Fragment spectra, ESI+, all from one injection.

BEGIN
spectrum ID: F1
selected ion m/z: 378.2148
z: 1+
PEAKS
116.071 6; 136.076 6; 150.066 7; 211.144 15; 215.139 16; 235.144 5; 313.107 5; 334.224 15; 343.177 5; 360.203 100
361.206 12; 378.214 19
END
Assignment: Best ion formula, uncertain: C21H29N3NaO2+. Retention 143 s.

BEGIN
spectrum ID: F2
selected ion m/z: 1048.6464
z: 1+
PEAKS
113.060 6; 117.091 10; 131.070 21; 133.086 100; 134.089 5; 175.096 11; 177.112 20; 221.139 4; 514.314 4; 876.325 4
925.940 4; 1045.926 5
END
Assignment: Low-mass fragments fit 133.086 C6H13O3+, 131.070 C6H11O3+, 117.091 C6H13O2+, 113.060 C6H9O2+. Often a marker: 133.086 (polyethylene glycol unit); isomers are possible. Retention 227 s.

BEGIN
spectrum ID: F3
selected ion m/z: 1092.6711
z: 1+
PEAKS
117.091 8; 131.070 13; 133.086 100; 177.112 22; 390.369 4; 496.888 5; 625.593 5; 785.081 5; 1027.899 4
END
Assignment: Low-mass fragments fit 133.086 C6H13O3+, 131.070 C6H11O3+, 117.091 C6H13O2+. Often a marker: 133.086 (polyethylene glycol unit); isomers are possible. Retention 229 s.

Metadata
Species: Paraburkholderia sp. GV052
Acquired on: Q Exactive
Run details: medium: R2A; strain: Paraburkholderia sp. GV052; material: culture supernatant; method: C18 reverse phase, positive mode, Q Exactive; extract: methanol-water (1:1)
Dataset: Populus trees 153 microbial isolates
